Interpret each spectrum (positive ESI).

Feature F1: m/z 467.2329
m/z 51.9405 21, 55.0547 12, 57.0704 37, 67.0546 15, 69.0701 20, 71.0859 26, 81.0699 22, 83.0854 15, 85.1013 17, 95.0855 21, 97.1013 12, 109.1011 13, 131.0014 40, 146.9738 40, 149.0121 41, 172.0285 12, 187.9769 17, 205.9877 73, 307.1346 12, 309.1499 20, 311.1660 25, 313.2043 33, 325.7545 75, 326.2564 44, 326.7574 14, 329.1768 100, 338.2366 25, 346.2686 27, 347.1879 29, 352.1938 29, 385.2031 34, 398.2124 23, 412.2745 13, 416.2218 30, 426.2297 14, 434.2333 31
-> Low-mass fragments fit 109.1011 C8H13+, 97.1013 C7H13+, 95.0855 C7H11+, 85.1013 C6H13+, 83.0854 C6H11+, 81.0699 C6H9+, 71.0859 C5H11+, 69.0701 C5H9+, 67.0546 C5H7+, 57.0704 C4H9+, 55.0547 C4H7+. Formula: undetermined. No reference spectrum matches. Observed at 7.8 min.

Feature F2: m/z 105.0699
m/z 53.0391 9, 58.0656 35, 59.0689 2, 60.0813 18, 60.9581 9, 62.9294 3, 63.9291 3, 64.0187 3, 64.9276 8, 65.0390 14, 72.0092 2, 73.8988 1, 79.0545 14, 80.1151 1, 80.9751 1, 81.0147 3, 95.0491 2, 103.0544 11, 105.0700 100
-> Best ion formula, uncertain: C8H9+. Observed at 7.3 min.

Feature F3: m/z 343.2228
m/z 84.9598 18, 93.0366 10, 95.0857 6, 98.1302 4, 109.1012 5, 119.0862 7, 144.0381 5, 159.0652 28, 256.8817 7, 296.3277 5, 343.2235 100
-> Low-mass fragments fit 159.0652 C7H11O4+, 109.1012 C8H13+, 95.0857 C7H11+. Formula: undetermined. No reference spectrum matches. Observed at 7.1 min.

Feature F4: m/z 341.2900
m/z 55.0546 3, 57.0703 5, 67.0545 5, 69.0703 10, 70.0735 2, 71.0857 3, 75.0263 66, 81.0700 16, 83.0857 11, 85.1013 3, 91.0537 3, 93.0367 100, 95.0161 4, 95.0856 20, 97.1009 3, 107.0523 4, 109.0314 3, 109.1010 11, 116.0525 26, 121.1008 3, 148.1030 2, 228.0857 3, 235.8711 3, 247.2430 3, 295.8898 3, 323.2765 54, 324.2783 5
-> Low-mass fragments fit 109.1010 C8H13+, 95.0856 C7H11+, 83.0857 C6H11+, 81.0700 C6H9+, 69.0703 C5H9+, 67.0545 C5H7+, 57.0703 C4H9+. Formula: undetermined. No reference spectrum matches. Observed at 7.1 min.

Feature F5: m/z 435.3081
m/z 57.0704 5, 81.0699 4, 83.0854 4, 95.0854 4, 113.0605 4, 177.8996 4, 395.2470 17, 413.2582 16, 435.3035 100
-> Low-mass fragments fit 95.0854 C7H11+, 83.0854 C6H11+, 81.0699 C6H9+, 57.0704 C4H9+. Formula: undetermined. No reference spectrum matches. Observed at 7.6 min.

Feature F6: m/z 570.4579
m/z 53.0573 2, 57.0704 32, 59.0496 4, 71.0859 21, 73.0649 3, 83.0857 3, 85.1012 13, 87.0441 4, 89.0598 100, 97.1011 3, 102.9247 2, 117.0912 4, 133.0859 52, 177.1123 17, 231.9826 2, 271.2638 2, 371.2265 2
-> [M+NH4]+ of C29H60O9; a weak lead is CCCCCCCCCCCCCOCCOCCOCCOCCOCCOCCOCCOCCO or something close to it. Likely class: Organooxygen compounds. Observed at 7.5 min.
Assigned peaks: m/z 57.0704 C4H9+; m/z 59.0496 C3H7O+; m/z 71.0859 C5H11+; m/z 85.1012 C6H13+; m/z 89.0598 C4H9O2+; m/z 117.0912 C6H13O2+; m/z 133.0859 C6H13O3+; m/z 177.1123 C8H17O4+
Possible structures for C29H60O9 [M+NH4]+ (probability): CCCCCCCCCCCCCOCCOCCOCCOCCOCCOCCOCCOCCO, p=0.39; CC(C)CCCCCCCCCCOCCOCCOCCOCCOCCOCCOCCOCCO, p=0.10; other, p=0.51

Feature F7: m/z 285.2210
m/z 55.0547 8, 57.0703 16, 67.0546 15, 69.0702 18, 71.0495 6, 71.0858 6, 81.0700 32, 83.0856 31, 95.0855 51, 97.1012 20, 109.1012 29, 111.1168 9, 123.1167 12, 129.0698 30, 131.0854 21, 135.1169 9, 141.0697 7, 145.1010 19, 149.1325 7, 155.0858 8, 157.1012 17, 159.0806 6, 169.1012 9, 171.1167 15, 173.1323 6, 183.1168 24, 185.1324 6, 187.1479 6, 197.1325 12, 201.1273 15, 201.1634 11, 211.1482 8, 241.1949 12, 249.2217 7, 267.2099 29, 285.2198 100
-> The ion is C20H29O+. This scan alone may not settle the call. Observed at 6.6 min.
Assigned peaks: m/z 55.0547 C4H7+; m/z 57.0703 C4H9+; m/z 67.0546 C5H7+; m/z 69.0702 C5H9+; m/z 71.0495 C4H7O+; m/z 71.0858 C5H11+; m/z 81.0700 C6H9+; m/z 83.0856 C6H11+; m/z 95.0855 C7H11+; m/z 97.1012 C7H13+; m/z 109.1012 C8H13+; m/z 111.1168 C8H15+; m/z 123.1167 C9H15+; m/z 129.0698 C10H9+; m/z 131.0854 C10H11+; m/z 135.1169 C10H15+; m/z 141.0697 C11H9+; m/z 145.1010 C11H13+; m/z 149.1325 C11H17+; m/z 155.0858 C12H11+; m/z 157.1012 C12H13+; m/z 159.0806 C11H11O+; m/z 169.1012 C13H13+; m/z 171.1167 C13H15+; m/z 173.1323 C13H17+; m/z 183.1168 C14H15+; m/z 185.1324 C14H17+; m/z 187.1479 C14H19+ (loss of C6H10O); m/z 197.1325 C15H17+ (loss of C5H12O); m/z 201.1273 C14H17O+ (loss of C6H12); m/z 201.1634 C15H21+ (loss of C5H8O); m/z 211.1482 C16H19+ (loss of C4H10O); m/z 241.1949 C18H25+ (loss of C2H4O); m/z 267.2099 C20H27+ (loss of H2O); m/z 285.2198 C20H29O+ precursor

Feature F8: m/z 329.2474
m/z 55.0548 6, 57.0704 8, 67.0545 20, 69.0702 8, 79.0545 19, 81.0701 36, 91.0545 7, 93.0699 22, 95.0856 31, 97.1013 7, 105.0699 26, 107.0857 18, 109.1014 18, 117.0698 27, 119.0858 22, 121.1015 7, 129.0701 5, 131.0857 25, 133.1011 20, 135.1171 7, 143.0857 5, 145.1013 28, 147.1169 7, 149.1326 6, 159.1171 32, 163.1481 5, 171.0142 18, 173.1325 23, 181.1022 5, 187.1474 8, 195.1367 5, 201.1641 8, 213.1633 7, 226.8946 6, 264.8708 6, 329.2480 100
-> Likely the lipid FA 22:5;O (C22H34O3, [M+H-H2O]+). Observed at 6.7 min.
Assigned peaks: m/z 55.0548 C4H7+; m/z 57.0704 C4H9+; m/z 67.0545 C5H7+; m/z 69.0702 C5H9+; m/z 79.0545 C6H7+; m/z 81.0701 C6H9+; m/z 91.0545 C7H7+; m/z 93.0699 C7H9+; m/z 95.0856 C7H11+; m/z 97.1013 C7H13+; m/z 105.0699 C8H9+; m/z 107.0857 C8H11+; m/z 109.1014 C8H13+; m/z 117.0698 C9H9+; m/z 119.0858 C9H11+; m/z 121.1015 C9H13+; m/z 129.0701 C10H9+; m/z 131.0857 C10H11+; m/z 133.1011 C10H13+; m/z 135.1171 C10H15+; m/z 143.0857 C11H11+; m/z 145.1013 C11H13+; m/z 147.1169 C11H15+; m/z 149.1326 C11H17+; m/z 159.1171 C12H15+; m/z 163.1481 C12H19+; m/z 173.1325 C13H17+; m/z 187.1474 C14H19+; m/z 201.1641 C15H21+; m/z 213.1633 C16H21+; m/z 329.2480 C22H33O2+ precursor

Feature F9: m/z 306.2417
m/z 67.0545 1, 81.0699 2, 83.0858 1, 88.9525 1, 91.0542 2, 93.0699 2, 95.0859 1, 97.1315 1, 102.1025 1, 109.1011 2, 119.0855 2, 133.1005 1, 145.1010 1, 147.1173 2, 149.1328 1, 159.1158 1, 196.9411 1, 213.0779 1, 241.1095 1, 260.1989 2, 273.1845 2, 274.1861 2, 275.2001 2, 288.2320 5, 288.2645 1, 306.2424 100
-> Best ion formula, uncertain: C19H32NO2+. Observed at 6.6 min.
Assigned peaks: m/z 67.0545 C5H7+; m/z 81.0699 C6H9+; m/z 83.0858 C6H11+; m/z 91.0542 C7H7+; m/z 93.0699 C7H9+; m/z 95.0859 C7H11+; m/z 109.1011 C8H13+; m/z 119.0855 C9H11+; m/z 133.1005 C10H13+; m/z 145.1010 C11H13+; m/z 147.1173 C11H15+; m/z 149.1328 C11H17+; m/z 159.1158 C12H15+; m/z 275.2001 C18H27O2+ (loss of CH5N); m/z 288.2320 C19H30NO+ (loss of H2O); m/z 306.2424 C19H32NO2+ precursor

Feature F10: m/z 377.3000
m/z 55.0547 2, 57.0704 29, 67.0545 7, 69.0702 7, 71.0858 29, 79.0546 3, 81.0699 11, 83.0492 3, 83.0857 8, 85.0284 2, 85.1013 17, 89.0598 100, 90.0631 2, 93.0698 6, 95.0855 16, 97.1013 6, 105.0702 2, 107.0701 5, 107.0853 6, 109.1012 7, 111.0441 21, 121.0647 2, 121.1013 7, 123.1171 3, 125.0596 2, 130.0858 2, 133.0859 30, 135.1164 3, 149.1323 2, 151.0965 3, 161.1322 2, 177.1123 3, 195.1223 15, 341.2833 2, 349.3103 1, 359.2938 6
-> Low-mass fragments fit 133.0859 C6H13O3+, 121.1013 C9H13+, 111.0441 C6H7O2+, 109.1012 C8H13+, 107.0853 C8H11+, 107.0701 C4H11O3+, 97.1013 C7H13+, 95.0855 C7H11+, 93.0698 C7H9+, 89.0598 C4H9O2+, 85.1013 C6H13+, 83.0857 C6H11+, 81.0699 C6H9+, 71.0858 C5H11+, 69.0702 C5H9+, 67.0545 C5H7+, 57.0704 C4H9+. Possible markers: 133.0859 (polyethylene glycol unit), 89.0598 (polyethylene glycol unit). Tentative formulas, best first: C19H41N2O5+ (97% of fragment height). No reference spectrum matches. Observed at 7.6 min.

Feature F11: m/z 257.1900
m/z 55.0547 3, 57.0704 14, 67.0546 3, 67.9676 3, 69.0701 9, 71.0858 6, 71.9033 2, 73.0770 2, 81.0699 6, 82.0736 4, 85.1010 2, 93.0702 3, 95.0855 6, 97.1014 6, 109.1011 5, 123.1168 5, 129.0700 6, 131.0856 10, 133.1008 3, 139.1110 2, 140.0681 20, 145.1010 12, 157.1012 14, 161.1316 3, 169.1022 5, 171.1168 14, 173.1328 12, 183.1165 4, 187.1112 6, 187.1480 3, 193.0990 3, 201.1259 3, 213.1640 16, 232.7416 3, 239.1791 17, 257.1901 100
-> The ion is C18H25O+. Observed at 6.6 min.
Assigned peaks: m/z 55.0547 C4H7+; m/z 57.0704 C4H9+; m/z 67.0546 C5H7+; m/z 69.0701 C5H9+; m/z 71.0858 C5H11+; m/z 81.0699 C6H9+; m/z 85.1010 C6H13+; m/z 93.0702 C7H9+; m/z 95.0855 C7H11+; m/z 97.1014 C7H13+; m/z 109.1011 C8H13+; m/z 123.1168 C9H15+; m/z 129.0700 C10H9+; m/z 131.0856 C10H11+; m/z 133.1008 C10H13+; m/z 139.1110 C9H15O+; m/z 145.1010 C11H13+; m/z 157.1012 C12H13+; m/z 161.1316 C12H17+ (loss of C6H8O); m/z 171.1168 C13H15+ (loss of C5H10O); m/z 173.1328 C13H17+ (loss of C5H8O); m/z 183.1165 C14H15+ (loss of C4H10O); m/z 187.1112 C13H15O+ (loss of C5H10); m/z 187.1480 C14H19+ (loss of C4H6O); m/z 213.1640 C16H21+ (loss of C2H4O); m/z 239.1791 C18H23+ (loss of H2O); m/z 257.1901 C18H25O+ precursor

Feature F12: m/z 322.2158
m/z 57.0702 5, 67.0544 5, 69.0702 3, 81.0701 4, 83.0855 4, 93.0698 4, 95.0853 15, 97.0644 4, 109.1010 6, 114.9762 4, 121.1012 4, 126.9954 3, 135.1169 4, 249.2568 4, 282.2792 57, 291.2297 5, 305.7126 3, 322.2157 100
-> Low-mass fragments fit 135.1169 C10H15+, 121.1012 C9H13+, 109.1010 C8H13+, 97.0644 C6H9O+, 95.0853 C7H11+, 93.0698 C7H9+, 83.0855 C6H11+, 81.0701 C6H9+, 69.0702 C5H9+, 67.0544 C5H7+, 57.0702 C4H9+. Formula: undetermined. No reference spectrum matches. Observed at 8.1 min.

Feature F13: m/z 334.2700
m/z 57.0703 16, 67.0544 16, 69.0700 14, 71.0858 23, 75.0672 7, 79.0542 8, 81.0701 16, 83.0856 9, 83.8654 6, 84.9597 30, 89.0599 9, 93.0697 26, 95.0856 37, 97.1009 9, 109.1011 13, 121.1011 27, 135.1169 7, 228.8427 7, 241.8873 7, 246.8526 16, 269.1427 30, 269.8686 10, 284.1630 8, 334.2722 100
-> Low-mass fragments fit 121.1011 C9H13+, 109.1011 C8H13+, 97.1009 C7H13+, 95.0856 C7H11+, 93.0697 C7H9+, 89.0599 C4H9O2+, 83.0856 C6H11+, 81.0701 C6H9+, 79.0542 C6H7+, 71.0858 C5H11+, 69.0700 C5H9+, 67.0544 C5H7+, 57.0703 C4H9+. Possible markers: 89.0599 (polyethylene glycol unit). Formula: undetermined. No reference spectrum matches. Observed at 6.9 min.

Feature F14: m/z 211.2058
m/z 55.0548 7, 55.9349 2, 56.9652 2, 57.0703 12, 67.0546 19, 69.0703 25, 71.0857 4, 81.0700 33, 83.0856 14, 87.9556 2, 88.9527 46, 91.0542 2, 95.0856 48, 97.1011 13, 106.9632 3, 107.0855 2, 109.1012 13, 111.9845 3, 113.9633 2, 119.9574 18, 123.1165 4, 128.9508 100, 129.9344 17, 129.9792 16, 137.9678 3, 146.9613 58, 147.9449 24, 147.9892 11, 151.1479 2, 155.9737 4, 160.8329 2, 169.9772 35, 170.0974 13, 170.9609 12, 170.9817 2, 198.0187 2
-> The ion is C14H27O+. This scan alone may not settle the call. Much of the strong signal is not assigned to this ion. Observed at 7.1 min.

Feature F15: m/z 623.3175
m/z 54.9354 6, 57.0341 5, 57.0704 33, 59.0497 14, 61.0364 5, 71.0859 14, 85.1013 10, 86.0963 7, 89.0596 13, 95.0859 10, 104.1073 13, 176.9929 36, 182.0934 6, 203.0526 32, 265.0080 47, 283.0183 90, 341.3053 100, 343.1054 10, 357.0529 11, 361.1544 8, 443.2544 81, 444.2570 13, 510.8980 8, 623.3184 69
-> Likely the lipid LPI 18:0 (C27H53O12P, [M+Na]+). Observed at 6.8 min.
Assigned peaks: m/z 57.0341 C3H5O+; m/z 57.0704 C4H9+; m/z 59.0497 C3H7O+; m/z 71.0859 C5H11+; m/z 85.1013 C6H13+; m/z 89.0596 C4H9O2+; m/z 95.0859 C7H11+; m/z 176.9929 C3H7NaO5P+; m/z 203.0526 C6H12NaO6+; m/z 265.0080 C6H11NaO8P+; m/z 283.0183 C6H13NaO9P+; m/z 341.3053 C21H41O3+; m/z 443.2544 C21H41NaO6P+; m/z 623.3184 C27H53NaO12P+ precursor

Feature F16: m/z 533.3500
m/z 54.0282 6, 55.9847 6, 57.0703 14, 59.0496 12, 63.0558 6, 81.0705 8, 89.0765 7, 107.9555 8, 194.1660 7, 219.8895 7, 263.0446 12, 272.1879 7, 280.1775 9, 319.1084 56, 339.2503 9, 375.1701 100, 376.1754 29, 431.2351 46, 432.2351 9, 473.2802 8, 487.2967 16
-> Best ion formula, uncertain: C30H50N2O4P+. This ion alone may not settle the call. Observed at 7.7 min.
Assigned peaks: m/z 57.0703 C4H9+; m/z 59.0496 C3H7O+; m/z 81.0705 C6H9+; m/z 319.1084 C17H20O4P+; m/z 431.2351 C25H36O4P+; m/z 473.2802 C28H42O4P+ (loss of C2H8N2); m/z 487.2967 C29H44O4P+ (loss of CH6N2)

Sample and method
Species: Mus musculus
Mass spectrometer: Q Exactive
Study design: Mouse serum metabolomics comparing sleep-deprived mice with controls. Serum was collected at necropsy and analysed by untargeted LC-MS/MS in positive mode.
Sample: extract: methanol-water (4:1); method: C18 reverse phase, positive mode, Q Exactive; health: healthy; treatment: control (no sleep deprivation); strain: C57BL/6N; material: serum
Dataset: ONR Primary - plasma
Keywords: sleep, GNPS, plasma, metabolomics
MassIVE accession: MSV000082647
